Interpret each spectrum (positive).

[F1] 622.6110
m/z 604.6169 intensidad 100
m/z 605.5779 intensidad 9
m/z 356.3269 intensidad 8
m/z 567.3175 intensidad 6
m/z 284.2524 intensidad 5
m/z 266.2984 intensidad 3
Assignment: Reads as inorganic or metal-containing ion. Confidence 0.80. It comes off at 3486 s.

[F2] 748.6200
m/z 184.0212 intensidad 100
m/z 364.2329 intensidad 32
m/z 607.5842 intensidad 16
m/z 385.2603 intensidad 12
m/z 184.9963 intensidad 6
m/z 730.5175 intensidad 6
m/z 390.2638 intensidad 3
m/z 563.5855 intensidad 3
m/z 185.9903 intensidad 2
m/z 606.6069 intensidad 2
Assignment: Ion formula probably C42H87NO7P+. This scan alone may not settle the call. Some main peaks are unassigned, so the spectrum may be mixed. It comes off at 3482 s.

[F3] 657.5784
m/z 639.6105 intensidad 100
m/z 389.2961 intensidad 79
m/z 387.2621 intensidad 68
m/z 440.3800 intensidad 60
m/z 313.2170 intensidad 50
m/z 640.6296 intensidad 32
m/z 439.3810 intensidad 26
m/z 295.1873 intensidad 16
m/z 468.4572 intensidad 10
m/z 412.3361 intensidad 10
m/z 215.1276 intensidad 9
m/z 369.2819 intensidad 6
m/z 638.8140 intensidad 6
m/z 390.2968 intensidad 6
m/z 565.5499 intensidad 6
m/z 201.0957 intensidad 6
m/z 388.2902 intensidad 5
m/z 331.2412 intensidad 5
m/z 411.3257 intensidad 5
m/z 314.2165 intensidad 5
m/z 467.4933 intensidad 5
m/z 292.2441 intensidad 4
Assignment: Ion formula probably C43H77O4+. Some main peaks are unassigned, so the spectrum may be mixed. It comes off at 3450 s.

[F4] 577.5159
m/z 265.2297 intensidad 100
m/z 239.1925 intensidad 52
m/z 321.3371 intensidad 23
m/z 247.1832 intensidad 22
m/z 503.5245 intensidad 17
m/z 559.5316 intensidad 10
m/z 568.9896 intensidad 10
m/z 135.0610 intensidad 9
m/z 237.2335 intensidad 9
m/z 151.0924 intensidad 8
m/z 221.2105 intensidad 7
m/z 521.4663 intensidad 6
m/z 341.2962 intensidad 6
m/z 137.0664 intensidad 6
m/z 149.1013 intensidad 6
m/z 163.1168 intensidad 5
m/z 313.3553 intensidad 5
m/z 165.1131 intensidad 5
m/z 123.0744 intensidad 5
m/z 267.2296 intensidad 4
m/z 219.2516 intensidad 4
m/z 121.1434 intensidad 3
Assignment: Composition C37H69O4+; not identified further. This scan alone may not settle the call. It comes off at 3529 s.

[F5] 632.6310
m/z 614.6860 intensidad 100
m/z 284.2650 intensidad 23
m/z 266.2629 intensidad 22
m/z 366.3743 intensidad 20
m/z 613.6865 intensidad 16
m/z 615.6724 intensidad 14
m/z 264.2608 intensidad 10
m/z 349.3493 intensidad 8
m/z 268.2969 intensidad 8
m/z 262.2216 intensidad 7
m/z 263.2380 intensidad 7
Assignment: Ion formula probably C42H82NO2+. This scan alone may not settle the call. It comes off at 3510 s.

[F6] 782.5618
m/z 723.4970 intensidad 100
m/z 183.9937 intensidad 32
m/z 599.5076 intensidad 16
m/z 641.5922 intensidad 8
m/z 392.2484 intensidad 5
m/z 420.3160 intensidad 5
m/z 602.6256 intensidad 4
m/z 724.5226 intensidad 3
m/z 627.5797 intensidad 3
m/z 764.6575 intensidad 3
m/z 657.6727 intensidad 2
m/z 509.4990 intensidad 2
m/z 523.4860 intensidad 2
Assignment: Ion formula probably C42H82NNaO8P+. It comes off at 3531 s.

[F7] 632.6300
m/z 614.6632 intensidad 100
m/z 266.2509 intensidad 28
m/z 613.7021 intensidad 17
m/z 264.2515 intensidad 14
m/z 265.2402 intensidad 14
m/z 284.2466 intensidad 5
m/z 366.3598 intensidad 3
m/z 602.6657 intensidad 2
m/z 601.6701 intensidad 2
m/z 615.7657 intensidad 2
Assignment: Composition C42H82NO2+; not identified further. This scan alone may not settle the call. Some main peaks are unassigned, so the spectrum may be mixed. It comes off at 3440 s.

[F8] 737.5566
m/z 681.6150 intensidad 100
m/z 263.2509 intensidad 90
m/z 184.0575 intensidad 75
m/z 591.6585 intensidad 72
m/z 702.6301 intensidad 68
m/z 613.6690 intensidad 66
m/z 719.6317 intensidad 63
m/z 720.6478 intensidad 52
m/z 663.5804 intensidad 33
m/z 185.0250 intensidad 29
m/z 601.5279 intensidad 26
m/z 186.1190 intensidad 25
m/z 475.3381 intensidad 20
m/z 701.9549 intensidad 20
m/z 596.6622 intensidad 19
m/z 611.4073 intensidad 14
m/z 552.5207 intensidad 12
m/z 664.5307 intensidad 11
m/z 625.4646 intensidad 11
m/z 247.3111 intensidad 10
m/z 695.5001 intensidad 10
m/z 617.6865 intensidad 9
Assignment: Ion formula probably C42H78N2O6P+. This scan alone may not settle the call. Some main peaks are unassigned, so the spectrum may be mixed. It comes off at 3504 s.

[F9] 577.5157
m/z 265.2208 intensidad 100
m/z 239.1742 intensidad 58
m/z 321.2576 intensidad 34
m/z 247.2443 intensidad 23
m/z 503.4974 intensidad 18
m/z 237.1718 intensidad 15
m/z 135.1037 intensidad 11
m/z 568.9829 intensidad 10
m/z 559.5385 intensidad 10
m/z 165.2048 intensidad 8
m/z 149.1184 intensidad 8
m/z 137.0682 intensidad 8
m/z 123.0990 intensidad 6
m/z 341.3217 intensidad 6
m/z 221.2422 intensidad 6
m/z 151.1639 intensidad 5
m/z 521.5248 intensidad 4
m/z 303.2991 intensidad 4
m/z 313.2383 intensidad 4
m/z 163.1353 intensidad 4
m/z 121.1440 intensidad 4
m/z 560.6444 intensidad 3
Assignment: Composition C37H69O4+; not identified further. This scan alone may not settle the call. It comes off at 3456 s.

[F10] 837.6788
m/z 654.6122 intensidad 100 (C42H81NNaO2+)
m/z 778.6044 intensidad 22 (C44H86NNaO6P+)
m/z 184.0725 intensidad 16
m/z 146.9810 intensidad 12 (C2H5NaO4P+)
m/z 614.6186 intensidad 3
m/z 837.6811 intensidad 3 (precursor)
Assignment: Probably SM 42:1;O2, C47H95N2O6P, as [M+Na]+. Confidence 0.81. It comes off at 3486 s.

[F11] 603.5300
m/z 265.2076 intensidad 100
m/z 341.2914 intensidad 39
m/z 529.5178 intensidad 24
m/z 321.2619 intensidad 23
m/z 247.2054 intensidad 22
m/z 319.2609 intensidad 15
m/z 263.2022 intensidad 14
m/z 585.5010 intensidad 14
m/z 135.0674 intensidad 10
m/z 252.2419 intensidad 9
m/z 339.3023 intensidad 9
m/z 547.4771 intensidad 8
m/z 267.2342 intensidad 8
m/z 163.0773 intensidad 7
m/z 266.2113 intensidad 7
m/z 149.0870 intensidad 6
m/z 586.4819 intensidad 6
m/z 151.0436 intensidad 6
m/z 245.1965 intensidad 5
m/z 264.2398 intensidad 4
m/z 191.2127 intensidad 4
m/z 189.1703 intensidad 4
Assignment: Ion formula probably C39H71O4+. This scan alone may not settle the call. It comes off at 3474 s.

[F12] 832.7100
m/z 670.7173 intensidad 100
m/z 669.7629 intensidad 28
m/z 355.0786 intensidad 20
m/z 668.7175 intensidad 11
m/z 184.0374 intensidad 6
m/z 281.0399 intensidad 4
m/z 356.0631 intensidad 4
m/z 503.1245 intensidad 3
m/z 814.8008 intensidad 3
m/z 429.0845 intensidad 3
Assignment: A weak lead: HexCer 42:0;O3, C48H95NO9, [M+H]+. What was isolated is the M+2 isotope of that ion. Confidence 0.67. It comes off at 3489 s.

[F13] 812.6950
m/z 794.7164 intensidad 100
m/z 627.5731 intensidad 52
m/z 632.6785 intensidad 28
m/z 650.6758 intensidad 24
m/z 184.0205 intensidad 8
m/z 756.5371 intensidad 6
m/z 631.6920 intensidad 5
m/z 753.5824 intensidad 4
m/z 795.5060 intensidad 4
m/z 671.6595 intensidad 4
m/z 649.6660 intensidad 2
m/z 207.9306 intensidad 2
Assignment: Ion formula probably C48H94NO8+. It comes off at 3484 s.

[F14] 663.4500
m/z 495.2634 intensidad 100 (C30H40O4P+)
m/z 439.2013 intensidad 61 (C26H32O4P+)
m/z 551.3267 intensidad 21 (C34H48O4P+)
m/z 383.1383 intensidad 16 (C22H24O4P+)
m/z 607.3890 intensidad 3
m/z 368.3872 intensidad 2
m/z 95.0853 intensidad 2
m/z 278.2831 intensidad 2
Assignment: Likely Tris(2,4-di-tert-butylphenyl)phosphate, CC(C)(C)c1ccc(OP(=O)(Oc2ccc(C(C)(C)C)cc2C(C)(C)C)Oc2ccc(C(C)(C)C)cc2C(C)(C)C)c(C(C)(C)C)c1 or a close isomer (C42H63O4P, [M+H]+). Confidence 0.83. It comes off at 3516 s.
Candidates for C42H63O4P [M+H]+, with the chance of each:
Tris(2,4-di-tert-butylphenyl)phosphate, CC(C)(C)c1ccc(OP(=O)(Oc2ccc(C(C)(C)C)cc2C(C)(C)C)Oc2ccc(C(C)(C)C)cc2C(C)(C)C)c(C(C)(C)C)c1 0.43
tris(3,5-ditert-butylphenyl) phosphate, CC(C)(C)c1cc(OP(=O)(Oc2cc(C(C)(C)C)cc(C(C)(C)C)c2)Oc2cc(C(C)(C)C)cc(C(C)(C)C)c2)cc(C(C)(C)C)c1 0.03
none of these 0.54

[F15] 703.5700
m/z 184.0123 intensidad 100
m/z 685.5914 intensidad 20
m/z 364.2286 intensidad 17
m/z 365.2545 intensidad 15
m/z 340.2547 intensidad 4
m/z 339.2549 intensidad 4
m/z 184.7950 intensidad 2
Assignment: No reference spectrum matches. Ranked ion formulas (unconfirmed): C39H80N2O6P+, score 0.24. It comes off at 3494 s.

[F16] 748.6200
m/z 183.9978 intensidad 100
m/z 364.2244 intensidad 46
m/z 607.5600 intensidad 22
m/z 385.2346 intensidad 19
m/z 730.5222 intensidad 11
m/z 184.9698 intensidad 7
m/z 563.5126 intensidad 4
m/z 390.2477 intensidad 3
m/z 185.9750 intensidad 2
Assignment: Ion formula probably C42H87NO7P+. This scan alone may not settle the call. Some main peaks are unassigned, so the spectrum may be mixed. It comes off at 3547 s.

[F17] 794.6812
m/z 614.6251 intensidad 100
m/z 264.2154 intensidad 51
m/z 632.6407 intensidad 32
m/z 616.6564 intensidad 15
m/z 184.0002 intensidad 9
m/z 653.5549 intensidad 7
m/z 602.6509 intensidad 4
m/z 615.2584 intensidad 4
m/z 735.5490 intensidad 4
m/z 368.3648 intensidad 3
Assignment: Composition C48H92NO7+; not identified further. This scan alone may not settle the call. It comes off at 3476 s.

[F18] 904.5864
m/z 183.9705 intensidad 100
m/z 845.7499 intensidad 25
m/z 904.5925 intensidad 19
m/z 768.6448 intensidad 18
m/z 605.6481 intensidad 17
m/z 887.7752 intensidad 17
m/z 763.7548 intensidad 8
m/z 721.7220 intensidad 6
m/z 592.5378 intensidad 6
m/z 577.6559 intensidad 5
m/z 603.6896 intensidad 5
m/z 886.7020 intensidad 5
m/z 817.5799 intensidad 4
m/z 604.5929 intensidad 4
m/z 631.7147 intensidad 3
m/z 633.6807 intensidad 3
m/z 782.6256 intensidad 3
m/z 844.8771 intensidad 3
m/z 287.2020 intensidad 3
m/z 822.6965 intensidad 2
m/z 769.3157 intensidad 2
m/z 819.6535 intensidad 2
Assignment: Ion formula probably C47H87NO13P+. Some main peaks are unassigned, so the spectrum may be mixed. It comes off at 3508 s.

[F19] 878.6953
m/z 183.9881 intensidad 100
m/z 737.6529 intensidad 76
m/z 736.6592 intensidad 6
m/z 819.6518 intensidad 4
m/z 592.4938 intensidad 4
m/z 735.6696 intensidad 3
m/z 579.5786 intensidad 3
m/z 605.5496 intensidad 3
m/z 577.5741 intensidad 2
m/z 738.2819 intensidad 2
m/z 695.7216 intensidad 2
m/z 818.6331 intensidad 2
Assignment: Ion formula probably C52H97NO7P+. This scan alone may not settle the call. It comes off at 3453 s.

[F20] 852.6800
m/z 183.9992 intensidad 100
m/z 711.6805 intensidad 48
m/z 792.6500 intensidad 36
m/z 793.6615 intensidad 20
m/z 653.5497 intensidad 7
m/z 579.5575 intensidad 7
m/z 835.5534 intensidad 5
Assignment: Composition C50H95NO7P+; not identified further. This scan alone may not settle the call. It comes off at 3436 s.

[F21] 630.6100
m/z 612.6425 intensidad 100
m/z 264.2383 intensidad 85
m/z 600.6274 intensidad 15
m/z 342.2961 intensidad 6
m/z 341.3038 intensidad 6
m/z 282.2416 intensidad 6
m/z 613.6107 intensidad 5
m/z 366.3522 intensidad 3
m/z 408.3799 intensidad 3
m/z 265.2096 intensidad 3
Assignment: Reads as inorganic or metal-containing ion. Confidence 0.80. It comes off at 3473 s.

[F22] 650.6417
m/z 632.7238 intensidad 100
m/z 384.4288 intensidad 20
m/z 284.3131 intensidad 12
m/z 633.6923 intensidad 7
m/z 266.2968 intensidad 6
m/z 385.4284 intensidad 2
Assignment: Composition C42H84NO3+; not identified further. This scan alone may not settle the call. It comes off at 3493 s.

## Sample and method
Sample origin: Homo sapiens
Mass spectrometer: LTQ Orbitrap Velos
Study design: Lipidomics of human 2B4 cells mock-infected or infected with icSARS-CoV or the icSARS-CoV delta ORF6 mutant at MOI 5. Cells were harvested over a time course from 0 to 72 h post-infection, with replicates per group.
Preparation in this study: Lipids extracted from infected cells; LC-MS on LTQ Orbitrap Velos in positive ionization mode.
Sample: strain: 2B4; dose: MOI 5; method: lipidomics, positive ionization, LTQ Orbitrap Velos; treatment: icSARS-CoV infection; material: cells; time: 36 h post-infection
Study: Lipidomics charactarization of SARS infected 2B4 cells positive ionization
Keywords: proteomics
